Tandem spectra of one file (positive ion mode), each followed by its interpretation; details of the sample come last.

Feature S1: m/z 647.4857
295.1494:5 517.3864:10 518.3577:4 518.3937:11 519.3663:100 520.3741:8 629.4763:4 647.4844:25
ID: Tentative formulas, best first: C34H67N2O9+ (score 0.46, explains 83%). It comes off at 7.0 min.

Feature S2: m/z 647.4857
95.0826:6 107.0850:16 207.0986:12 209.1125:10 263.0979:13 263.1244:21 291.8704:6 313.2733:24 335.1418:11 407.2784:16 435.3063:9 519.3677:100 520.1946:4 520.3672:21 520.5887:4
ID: Best ion formula, uncertain: C37H68NaO7+. Another ion of the same compound would help confirm this. It comes off at 7.0 min.
Annotated peaks: 107.0850: C8H11+ | 207.0986: C10H16NaO3+ | 263.1244: C13H20NaO4+ | 313.2733: C19H37O3+ | 519.3677: C29H52NaO6+

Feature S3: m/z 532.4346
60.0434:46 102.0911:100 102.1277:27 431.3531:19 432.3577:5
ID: Tentative formulas, best first: C33H58NO4+ (score 0.70, explains 78%). Assuming C33H58NO4+: main product ions: 102.1277 C6H16N+, 102.0911 C5H12NO+, 60.0434 C2H6NO+. It comes off at 7.0 min.

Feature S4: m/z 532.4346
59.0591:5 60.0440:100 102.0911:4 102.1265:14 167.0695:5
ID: Tentative formulas, best first: C33H58NO4+ (score 0.74, explains 72%). Assuming C33H58NO4+: peaks explained: 167.0695 C9H11O3+, 102.1265 C6H16N+, 102.0911 C5H12NO+, 60.0440 C2H6NO+. It comes off at 7.0 min.

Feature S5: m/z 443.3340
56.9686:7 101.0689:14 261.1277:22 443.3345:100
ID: Best ion formula, uncertain: C23H48NaO6+. A better scan would help confirm this. It comes off at 7.1 min.

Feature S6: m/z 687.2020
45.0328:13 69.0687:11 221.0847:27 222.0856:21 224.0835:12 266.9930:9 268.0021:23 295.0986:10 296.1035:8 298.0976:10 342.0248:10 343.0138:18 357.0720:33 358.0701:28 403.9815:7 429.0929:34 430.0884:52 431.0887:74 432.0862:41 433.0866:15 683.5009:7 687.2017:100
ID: By mass alone: 69.0687 C5H9+, 45.0328 C2H5O+. It comes off at 7.1 min.

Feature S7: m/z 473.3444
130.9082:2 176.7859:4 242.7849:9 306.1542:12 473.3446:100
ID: Best ion formula, uncertain: C24H50NaO7+. A better scan would help confirm this. It comes off at 7.1 min.

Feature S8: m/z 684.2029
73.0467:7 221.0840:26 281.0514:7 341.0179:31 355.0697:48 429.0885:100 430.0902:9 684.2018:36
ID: Reads as siloxane background ion. It comes off at 7.1 min.

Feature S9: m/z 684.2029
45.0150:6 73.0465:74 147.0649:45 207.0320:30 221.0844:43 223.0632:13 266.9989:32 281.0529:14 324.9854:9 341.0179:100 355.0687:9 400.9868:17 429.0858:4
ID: Reads as siloxane background ion. It comes off at 7.1 min.

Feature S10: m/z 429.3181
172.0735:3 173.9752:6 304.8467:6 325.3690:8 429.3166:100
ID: Best ion formula, uncertain: C22H46NaO6+. A better scan would help confirm this. It comes off at 7.1 min.

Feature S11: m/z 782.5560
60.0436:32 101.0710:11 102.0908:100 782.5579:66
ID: By mass alone: 101.0710 C4H9N2O+, 60.0436 C2H6NO+. It comes off at 7.1 min.

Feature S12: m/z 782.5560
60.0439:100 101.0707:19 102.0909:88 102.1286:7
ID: By mass alone: 102.1286 C6H16N+, 101.0707 C4H9N2O+, 60.0439 C2H6NO+. It comes off at 7.1 min.

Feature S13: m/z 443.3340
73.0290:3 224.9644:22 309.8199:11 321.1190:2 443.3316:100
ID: Best ion formula, uncertain: C23H48NaO6+. A better scan would help confirm this. It comes off at 7.2 min.

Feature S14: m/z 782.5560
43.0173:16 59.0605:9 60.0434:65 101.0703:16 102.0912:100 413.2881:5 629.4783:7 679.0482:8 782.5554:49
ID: By mass alone: 101.0703 C4H9N2O+, 60.0434 C2H6NO+, 59.0605 C2H7N2+, 43.0173 C2H3O+. It comes off at 7.2 min.

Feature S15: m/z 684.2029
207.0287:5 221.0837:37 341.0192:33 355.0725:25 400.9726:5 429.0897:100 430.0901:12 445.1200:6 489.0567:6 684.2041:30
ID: Reads as siloxane background ion. It comes off at 7.2 min.

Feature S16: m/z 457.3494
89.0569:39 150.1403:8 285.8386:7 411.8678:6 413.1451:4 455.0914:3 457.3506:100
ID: Best ion formula, uncertain: C24H50NaO6+. A better scan would help confirm this. It comes off at 7.3 min.

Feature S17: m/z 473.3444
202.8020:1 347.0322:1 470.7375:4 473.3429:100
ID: Best ion formula, uncertain: C24H50NaO7+. A better scan would help confirm this. It comes off at 7.3 min.

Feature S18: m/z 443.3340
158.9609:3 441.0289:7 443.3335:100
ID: Best ion formula, uncertain: C23H48NaO6+. A better scan would help confirm this. It comes off at 7.3 min.

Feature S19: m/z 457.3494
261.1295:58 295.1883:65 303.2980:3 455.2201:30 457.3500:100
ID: Best ion formula, uncertain: C24H50NaO6+. A better scan would help confirm this. It comes off at 7.4 min.

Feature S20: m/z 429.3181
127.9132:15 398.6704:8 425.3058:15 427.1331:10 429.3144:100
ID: Best ion formula, uncertain: C22H46NaO6+. A better scan would help confirm this. It comes off at 7.4 min.

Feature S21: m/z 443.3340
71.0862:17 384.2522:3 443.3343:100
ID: Best ion formula, uncertain: C23H48NaO6+. A better scan would help confirm this. It comes off at 7.5 min.
Annotated peaks: 71.0862: C5H11+ | 443.3343: C23H48NaO6+ (precursor)

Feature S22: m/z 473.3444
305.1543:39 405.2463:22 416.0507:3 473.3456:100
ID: [M+Na]+ of C24H50O7; a weak lead is Hexaethylene glycol monododecyl ether, CCCCCCCCCCCCOCCOCCOCCOCCOCCOCCO or something close to it. It comes off at 7.5 min.
Chance of each structure for C24H50O7 [M+Na]+: Hexaethylene glycol monododecyl ether, CCCCCCCCCCCCOCCOCCOCCOCCOCCOCCO (65%) | something else (35%)
Annotated peaks: 305.1543: C12H26NaO7+ | 473.3456: C24H50NaO7+ (precursor)

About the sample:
Sample origin: Thapsia garganica
Preparation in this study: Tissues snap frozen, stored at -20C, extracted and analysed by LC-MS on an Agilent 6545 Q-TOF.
Study: Thapsia Chemical Defense
Accession: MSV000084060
